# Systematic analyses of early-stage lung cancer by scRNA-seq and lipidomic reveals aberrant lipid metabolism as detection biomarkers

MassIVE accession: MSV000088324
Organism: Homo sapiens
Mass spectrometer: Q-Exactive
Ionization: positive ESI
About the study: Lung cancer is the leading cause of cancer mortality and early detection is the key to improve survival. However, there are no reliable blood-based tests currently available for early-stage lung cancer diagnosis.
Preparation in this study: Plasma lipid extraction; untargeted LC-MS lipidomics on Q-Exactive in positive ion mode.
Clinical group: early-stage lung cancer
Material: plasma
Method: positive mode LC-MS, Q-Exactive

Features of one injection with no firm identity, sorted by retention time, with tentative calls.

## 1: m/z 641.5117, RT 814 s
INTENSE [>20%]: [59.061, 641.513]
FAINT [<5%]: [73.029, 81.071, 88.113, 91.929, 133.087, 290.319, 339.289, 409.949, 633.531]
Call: Best ion formula, uncertain: C39H70NaO5+.

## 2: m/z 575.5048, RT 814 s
INTENSE [>20%]: [57.071 [C4H9+], 59.061, 67.055 [C5H7+], 81.071 [C6H9+], 95.086 [C7H11+], 109.102 [C8H13+], 575.502 [C37H67O4+ (precursor)]]
MODERATE [5-20%]: [55.055 [C4H7+], 71.086 [C5H11+], 79.055 [C6H7+], 83.086 [C6H11+], 85.102 [C6H13+], 121.101 [C9H13+], 123.118 [C9H15+], 287.731, 467.263, 500.491]
FAINT [<5%]: [69.998]
Call: Best ion formula, uncertain: C37H67O4+. This spectrum alone may not be enough to confirm it. Confidence 0.56.

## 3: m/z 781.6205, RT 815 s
INTENSE [>20%]: [86.097 [C5H12N+], 146.982 [C2H5NaO4P+], 184.074, 598.556, 722.547 [C40H78NNaO6P+ (loss of C3H9N)], 781.622 [C43H87N2NaO6P+ (precursor)]]
MODERATE [5-20%]: [57.071 [C4H9+], 59.061 [C2H7N2+], 71.074, 91.933, 95.086 [C7H11+], 118.123 [C6H16NO+], 125.000, 599.555]
FAINT [<5%]: [71.087 [C5H11+], 81.071 [C6H9+], 116.144, 723.551]
Call: Best ion formula, uncertain: C43H87N2NaO6P+. Confidence 0.75.

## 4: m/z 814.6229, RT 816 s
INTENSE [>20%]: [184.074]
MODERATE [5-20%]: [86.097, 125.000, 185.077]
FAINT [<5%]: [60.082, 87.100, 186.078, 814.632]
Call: A weak lead: PC 38:3, C46H86NO8P, [M+H]+. The selected precursor is its M+2 isotope peak. Confidence 0.59.

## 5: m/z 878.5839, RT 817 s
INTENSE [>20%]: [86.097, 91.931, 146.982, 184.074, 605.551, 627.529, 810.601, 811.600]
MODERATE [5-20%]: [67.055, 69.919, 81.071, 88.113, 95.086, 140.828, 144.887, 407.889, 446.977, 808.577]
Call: Small ions: 95.086 C7H11+, 88.113 C5H14N+, 86.097 C5H12N+, 81.071 C6H9+, 67.055 C5H7+.

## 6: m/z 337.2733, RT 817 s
INTENSE [>20%]: [59.061, 81.071 [C6H9+], 95.086 [C7H11+], 337.273 [C21H37O3+ (precursor)]]
MODERATE [5-20%]: [55.055 [C4H7+], 57.034 [C3H5O+], 57.071 [C4H9+], 60.082, 67.055 [C5H7+], 69.071 [C5H9+], 83.086 [C6H11+], 91.933, 103.076 [C5H11O2+], 109.102 [C8H13+], 123.117 [C9H15+], 227.993, 233.999, 252.961]
Call: Ion formula C21H37O3+; adduct and structure open. Confidence 0.92.

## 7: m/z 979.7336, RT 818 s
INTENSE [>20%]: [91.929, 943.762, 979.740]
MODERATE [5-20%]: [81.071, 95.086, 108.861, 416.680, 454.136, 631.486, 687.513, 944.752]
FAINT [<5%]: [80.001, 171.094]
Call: Precursor loses HCl to 943.762. Small ions: 95.086 C7H11+, 81.071 C6H9+.

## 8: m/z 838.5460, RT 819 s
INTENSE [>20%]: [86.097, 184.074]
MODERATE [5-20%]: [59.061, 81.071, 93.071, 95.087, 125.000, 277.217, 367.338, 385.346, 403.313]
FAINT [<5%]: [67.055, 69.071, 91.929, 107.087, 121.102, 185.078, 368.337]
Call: Small ions: 95.087 C7H11+, 93.071 C7H9+, 86.097 C5H12N+, 81.071 C6H9+, 59.061 C2H7N2+.

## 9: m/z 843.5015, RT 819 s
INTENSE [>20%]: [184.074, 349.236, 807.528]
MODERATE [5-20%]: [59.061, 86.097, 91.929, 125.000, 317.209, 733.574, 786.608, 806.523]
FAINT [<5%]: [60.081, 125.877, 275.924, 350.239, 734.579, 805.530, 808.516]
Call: Precursor loses HCl to 807.528. Small ions: 86.097 C5H12N+, 59.061 C2H7N2+.

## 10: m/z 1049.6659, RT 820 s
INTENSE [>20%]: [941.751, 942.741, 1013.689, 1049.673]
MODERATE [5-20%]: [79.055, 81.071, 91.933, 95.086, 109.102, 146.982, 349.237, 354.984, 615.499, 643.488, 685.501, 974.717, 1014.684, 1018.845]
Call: Precursor loses HCl to 1013.689. Small ions: 109.102 C8H13+, 95.086 C7H11+, 81.071 C6H9+, 79.055 C6H7+.

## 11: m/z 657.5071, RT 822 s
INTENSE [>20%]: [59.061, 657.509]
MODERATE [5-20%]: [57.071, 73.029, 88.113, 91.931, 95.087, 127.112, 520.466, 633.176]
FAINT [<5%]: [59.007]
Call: Ion formula C39H70NaO6+; adduct and structure open. Another ion of the same compound would help confirm this.

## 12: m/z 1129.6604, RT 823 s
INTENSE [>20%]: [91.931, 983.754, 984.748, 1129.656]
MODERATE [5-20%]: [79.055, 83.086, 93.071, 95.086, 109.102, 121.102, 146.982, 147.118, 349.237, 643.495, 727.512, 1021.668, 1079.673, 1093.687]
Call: Precursor loses HCl to 1093.687. Small ions: 147.118 C11H15+, 121.102 C9H13+, 109.102 C8H13+, 95.086 C7H11+, 93.071 C7H9+, 83.086 C6H11+, 79.055 C6H7+.

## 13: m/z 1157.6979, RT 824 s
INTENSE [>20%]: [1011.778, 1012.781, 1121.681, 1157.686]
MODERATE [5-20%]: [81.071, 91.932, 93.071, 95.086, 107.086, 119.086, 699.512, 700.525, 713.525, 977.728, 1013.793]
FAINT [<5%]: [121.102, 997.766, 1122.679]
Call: Precursor loses 2 H2O to 1121.681. Small ions: 121.102 C9H13+, 119.086 C9H11+, 107.086 C8H11+, 95.086 C7H11+, 93.071 C7H9+, 81.071 C6H9+.

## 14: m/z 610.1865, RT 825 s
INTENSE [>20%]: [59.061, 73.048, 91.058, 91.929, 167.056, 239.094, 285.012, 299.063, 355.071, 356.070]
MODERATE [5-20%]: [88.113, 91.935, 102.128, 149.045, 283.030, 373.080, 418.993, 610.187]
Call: Likely siloxane background ion. Confidence 0.95.

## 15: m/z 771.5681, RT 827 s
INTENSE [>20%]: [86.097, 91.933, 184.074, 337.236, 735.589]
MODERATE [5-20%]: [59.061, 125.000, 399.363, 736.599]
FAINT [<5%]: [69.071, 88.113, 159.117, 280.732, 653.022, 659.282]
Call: Small ions: 86.097 C5H12N+, 59.061 C2H7N2+.

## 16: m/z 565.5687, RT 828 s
INTENSE [>20%]: [281.296 [C18H37N2+], 282.279 [C18H36NO+], 309.327 [C20H41N2+], 310.311 [C20H40NO+], 565.569 [C36H73N2O2+ (precursor)]]
MODERATE [5-20%]: [59.061 [C2H7N2+], 88.113 [C5H14N+], 91.932, 283.283, 299.306 [C18H39N2O+], 311.313, 327.337 [C20H43N2O+]]
FAINT [<5%]: [310.275]
Call: Likely N-[2-(hexadecanoylamino)ethyl]octadecanamide, CCCCCCCCCCCCCCCCCC(=O)NCCNC(=O)CCCCCCCCCCCCCCC or a close isomer (C36H72N2O2, [M+H]+). Confidence 0.73.
Candidates for C36H72N2O2 [M+H]+, with the chance of each: N-[2-(hexadecanoylamino)ethyl]octadecanamide, CCCCCCCCCCCCCCCCCC(=O)NCCNC(=O)CCCCCCCCCCCCCCC 73% | something else 27%

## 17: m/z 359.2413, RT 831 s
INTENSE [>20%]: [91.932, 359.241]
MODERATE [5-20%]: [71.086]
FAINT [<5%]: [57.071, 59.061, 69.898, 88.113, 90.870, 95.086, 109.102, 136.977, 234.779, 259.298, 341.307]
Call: Ion formula C17H36NaO6+; adduct and structure open. Another ion of the same compound would help confirm this.

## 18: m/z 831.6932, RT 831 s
INTENSE [>20%]: [59.061 [C2H7N2+], 184.074 [C5H15NO4P+]]
MODERATE [5-20%]: [86.097 [C5H12N+], 91.928, 91.934, 125.000 [C2H6O4P+]]
FAINT [<5%]: [60.082 [C3H10N+], 84.031, 94.087, 147.098, 185.076, 194.797]
Call: Best ion formula, uncertain: C47H96N2O7P+.

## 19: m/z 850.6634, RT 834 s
INTENSE [>20%]: [184.074 [C5H15NO4P+]]
MODERATE [5-20%]: [59.061, 86.097 [C5H12N+], 91.933, 125.000 [C2H6O4P+], 236.150, 792.665 [C48H91NO5P+ (loss of C2H2O2)], 850.665 [C50H93NO7P+ (precursor)]]
FAINT [<5%]: [91.927, 102.129, 104.108, 185.078, 514.412]
Call: Best ion formula, uncertain: C50H93NO7P+. Confidence 0.54.

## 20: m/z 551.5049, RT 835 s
INTENSE [>20%]: [57.071 [C4H9+], 71.086 [C5H11+], 81.071 [C6H9+], 85.102 [C6H13+], 95.086 [C7H11+], 551.505 [C35H67O4+ (precursor)]]
MODERATE [5-20%]: [59.061, 67.055 [C5H7+], 69.071 [C5H9+], 83.086 [C6H11+], 91.932, 97.102 [C7H13+], 109.102 [C8H13+], 123.117 [C9H15+], 296.332, 298.346]
FAINT [<5%]: [58.066, 239.238 [C16H31O+]]
Call: Best ion formula, uncertain: C35H67O4+.

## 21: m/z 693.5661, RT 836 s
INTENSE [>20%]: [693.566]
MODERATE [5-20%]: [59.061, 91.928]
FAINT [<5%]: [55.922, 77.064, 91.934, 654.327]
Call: Ion formula C40H78NaO7+; adduct and structure open. Another ion of the same compound would help confirm this.

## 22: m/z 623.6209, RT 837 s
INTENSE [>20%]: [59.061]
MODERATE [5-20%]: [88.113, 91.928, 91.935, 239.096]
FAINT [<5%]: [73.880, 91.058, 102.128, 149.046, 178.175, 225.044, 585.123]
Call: Small ions: 88.113 C5H14N+, 59.061 C2H7N2+.

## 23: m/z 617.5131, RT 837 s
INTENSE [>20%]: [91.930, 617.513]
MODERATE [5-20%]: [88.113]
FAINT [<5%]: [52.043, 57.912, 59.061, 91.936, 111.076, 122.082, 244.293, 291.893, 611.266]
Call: Ion formula C37H70NaO5+; adduct and structure open. Another ion of the same compound would help confirm this.

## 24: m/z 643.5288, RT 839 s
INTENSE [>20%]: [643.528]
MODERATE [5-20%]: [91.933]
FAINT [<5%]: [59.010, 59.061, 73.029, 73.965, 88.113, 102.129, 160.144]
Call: Ion formula C39H72NaO5+; adduct and structure open. Another ion of the same compound would help confirm this.

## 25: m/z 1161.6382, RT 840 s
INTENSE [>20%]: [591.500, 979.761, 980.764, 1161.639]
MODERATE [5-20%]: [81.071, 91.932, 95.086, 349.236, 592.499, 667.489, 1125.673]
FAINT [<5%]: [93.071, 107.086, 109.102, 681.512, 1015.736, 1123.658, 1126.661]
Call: Small ions: 109.102 C8H13+, 107.086 C8H11+, 95.086 C7H11+, 93.071 C7H9+, 81.071 C6H9+.
